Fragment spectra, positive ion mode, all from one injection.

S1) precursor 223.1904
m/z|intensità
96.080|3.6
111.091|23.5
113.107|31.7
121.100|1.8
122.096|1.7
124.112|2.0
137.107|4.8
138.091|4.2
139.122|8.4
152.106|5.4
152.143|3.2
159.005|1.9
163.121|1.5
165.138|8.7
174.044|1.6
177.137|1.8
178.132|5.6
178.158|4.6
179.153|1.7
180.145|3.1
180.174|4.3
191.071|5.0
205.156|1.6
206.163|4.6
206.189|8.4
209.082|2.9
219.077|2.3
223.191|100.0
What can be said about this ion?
Ranked ion formulas (unconfirmed): C12H23N4+ (score 0.86, explains 58%). If right, neutral C12H22N4, [M+H]+. If C12H23N4+: assigned ions: 179.153 C11H19N2+, 178.132 C10H16N3+, 177.137 C11H17N2+, 165.138 C10H17N2+, 152.143 C10H18N+, 139.122 C8H15N2+, 137.107 C8H13N2+, 124.112 C8H14N+, 122.096 C8H12N+, 121.100 C9H13+, 113.107 C6H13N2+, 111.091 C6H11N2+, 96.080 C6H10N+. Neutral losses: C2H7N to 178.132. It comes off at 12 s.

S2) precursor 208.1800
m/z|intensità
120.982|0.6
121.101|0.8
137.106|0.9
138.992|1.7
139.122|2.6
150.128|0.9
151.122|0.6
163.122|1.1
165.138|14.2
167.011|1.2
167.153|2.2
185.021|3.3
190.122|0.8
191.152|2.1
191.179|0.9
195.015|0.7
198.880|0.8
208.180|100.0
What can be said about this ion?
Ion formula probably C12H22N3+. (p = 0.56). It comes off at 17 s.
Peaks: 121.101 C9H13+ loss of C3H9N3 | 137.106 C8H13N2+ loss of C4H9N | 139.122 C8H15N2+ loss of C4H7N | 150.128 C10H16N+ loss of C2H6N2 | 151.122 C9H15N2+ loss of C3H7N | 163.122 C10H15N2+ loss of C2H7N | 165.138 C10H17N2+ loss of C2H5N | 167.153 C10H19N2+ loss of C2H3N | 191.152 C12H19N2+ loss of NH3 | 208.180 C12H22N3+ precursor

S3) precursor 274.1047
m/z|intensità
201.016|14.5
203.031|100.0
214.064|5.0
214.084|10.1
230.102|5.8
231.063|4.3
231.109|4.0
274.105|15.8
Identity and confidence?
Neutral losses: C2H4O2 to 214.084. It comes off at 19 s.

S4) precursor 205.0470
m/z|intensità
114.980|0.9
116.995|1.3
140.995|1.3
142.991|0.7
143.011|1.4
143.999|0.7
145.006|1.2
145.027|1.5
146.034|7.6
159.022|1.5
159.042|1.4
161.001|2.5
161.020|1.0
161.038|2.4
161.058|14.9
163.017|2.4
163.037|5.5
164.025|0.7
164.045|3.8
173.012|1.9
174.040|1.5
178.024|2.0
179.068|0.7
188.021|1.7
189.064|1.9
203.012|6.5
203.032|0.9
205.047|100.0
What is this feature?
Neutral losses: NH3 to 188.021, C2H2O to 163.037, CO2 to 161.058, C2H4O2 to 145.027. Low-mass fragments fit 174.040 C7H4N5O+. It comes off at 28 s.

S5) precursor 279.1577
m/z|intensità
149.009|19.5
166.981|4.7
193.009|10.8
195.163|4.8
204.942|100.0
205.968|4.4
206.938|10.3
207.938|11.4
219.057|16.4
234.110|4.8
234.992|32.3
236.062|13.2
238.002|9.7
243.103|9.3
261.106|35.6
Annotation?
Ion formula probably C16H23O4+. This scan alone may not settle the call. Some main peaks are unassigned, so the spectrum may be mixed. It comes off at 38 s.

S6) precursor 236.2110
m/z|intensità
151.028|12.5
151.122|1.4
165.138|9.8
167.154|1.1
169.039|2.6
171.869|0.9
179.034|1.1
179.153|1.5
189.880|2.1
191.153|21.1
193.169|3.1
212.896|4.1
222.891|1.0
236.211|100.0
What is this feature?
Neutral losses: C2H7N to 191.153. Low-mass fragments fit 167.154 C10H19N2+, 165.138 C10H17N2+, 151.122 C9H15N2+. It comes off at 53 s.

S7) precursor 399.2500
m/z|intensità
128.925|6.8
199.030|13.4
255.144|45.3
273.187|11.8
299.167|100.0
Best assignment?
The ion is C18H40O7P+. This scan alone may not settle the call. Some main peaks are unassigned, so the spectrum may be mixed. It comes off at 76 s.

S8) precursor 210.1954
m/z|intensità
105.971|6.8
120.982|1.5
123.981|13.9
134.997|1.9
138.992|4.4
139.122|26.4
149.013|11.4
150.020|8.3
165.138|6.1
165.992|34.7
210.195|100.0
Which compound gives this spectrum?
Neutral losses: C2H7N to 165.138. Low-mass fragments fit 165.138 C10H17N2+, 139.122 C8H15N2+. It comes off at 76 s.

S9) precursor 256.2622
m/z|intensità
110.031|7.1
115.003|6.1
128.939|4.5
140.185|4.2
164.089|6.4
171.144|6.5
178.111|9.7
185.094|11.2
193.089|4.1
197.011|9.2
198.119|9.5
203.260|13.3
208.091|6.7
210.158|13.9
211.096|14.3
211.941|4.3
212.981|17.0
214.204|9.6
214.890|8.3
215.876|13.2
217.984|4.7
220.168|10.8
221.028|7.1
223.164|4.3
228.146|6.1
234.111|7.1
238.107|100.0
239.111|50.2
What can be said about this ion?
Ion formula probably C16H34NO+. This scan alone may not settle the call. Some main peaks are unassigned, so the spectrum may be mixed. It comes off at 80 s.

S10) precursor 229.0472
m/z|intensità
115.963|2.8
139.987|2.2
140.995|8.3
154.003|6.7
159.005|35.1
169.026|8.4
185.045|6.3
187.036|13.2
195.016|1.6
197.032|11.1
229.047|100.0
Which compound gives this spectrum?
Likely nickel adduct ion: NiC8H15N2O2+. (p = 0.63). It comes off at 85 s.

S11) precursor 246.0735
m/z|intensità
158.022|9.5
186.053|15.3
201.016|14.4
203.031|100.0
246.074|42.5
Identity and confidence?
Neutral losses: C2H7N to 201.016, C2H4O2 to 186.053. It comes off at 90 s.

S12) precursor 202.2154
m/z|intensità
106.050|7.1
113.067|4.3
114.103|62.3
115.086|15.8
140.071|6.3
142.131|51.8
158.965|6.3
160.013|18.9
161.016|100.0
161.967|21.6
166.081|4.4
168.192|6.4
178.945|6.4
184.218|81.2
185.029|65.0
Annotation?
Ion formula probably C12H28NO+. Some main peaks are unassigned, so the spectrum may be mixed. It comes off at 94 s.

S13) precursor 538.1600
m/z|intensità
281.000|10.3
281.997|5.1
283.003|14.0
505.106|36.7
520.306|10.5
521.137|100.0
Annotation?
Ranked ion formulas (unconfirmed): C27H28N3O7S+ (score 0.12, explains 60%); C21H29N3NaO12+ (score 0.11, explains 60%). It comes off at 112 s.

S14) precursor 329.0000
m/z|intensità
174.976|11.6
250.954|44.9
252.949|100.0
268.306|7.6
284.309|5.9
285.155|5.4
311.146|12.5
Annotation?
C10H14KN2O4S2+; most likely C10H14N2O4S2 as [M+K]+. No structure assigned. This scan alone may not settle the call. (p = 0.93). It comes off at 121 s.
Peaks: 174.976 C3H8KN2S2+ loss of C7H6O4 | 250.954 C4H8KN2O4S2+ loss of C6H6 | 252.949 C7H6KN2O2S2+ loss of C3H8O2

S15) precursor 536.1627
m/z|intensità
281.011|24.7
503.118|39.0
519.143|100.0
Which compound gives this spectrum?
Reads as siloxane background ion. This scan alone may not settle the call. (p = 0.93). It comes off at 130 s.

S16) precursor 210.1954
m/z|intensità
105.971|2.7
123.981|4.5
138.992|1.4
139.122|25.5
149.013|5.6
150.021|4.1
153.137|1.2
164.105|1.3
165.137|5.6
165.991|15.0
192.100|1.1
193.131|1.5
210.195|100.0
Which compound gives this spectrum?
Neutral losses: C2H7N to 165.137. Low-mass fragments fit 165.137 C10H17N2+, 139.122 C8H15N2+. It comes off at 144 s.

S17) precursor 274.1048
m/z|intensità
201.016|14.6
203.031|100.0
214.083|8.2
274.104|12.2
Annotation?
No confident match or formula. It comes off at 146 s.

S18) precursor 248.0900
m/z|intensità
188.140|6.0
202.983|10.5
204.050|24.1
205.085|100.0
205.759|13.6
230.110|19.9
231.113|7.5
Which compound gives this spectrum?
Ion formula probably C13H14NO4+. (p = 0.50). It comes off at 149 s.
Peaks: 205.085 C12H13O3+ loss of HNCO

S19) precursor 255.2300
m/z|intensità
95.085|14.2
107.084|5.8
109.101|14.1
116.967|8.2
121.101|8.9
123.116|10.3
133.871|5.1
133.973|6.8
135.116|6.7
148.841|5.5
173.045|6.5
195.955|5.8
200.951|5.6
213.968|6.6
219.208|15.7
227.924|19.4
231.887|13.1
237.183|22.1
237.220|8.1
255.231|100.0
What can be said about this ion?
Ion formula probably C16H31O2+. This scan alone may not settle the call. It comes off at 153 s.

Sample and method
Organism: Mus musculus
Instrument: LTQ Orbitrap Velos
Preparation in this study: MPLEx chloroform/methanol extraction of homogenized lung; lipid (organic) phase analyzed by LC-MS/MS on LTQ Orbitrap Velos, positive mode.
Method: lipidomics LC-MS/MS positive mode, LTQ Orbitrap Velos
Time: 2 days
Material: lung
Dataset: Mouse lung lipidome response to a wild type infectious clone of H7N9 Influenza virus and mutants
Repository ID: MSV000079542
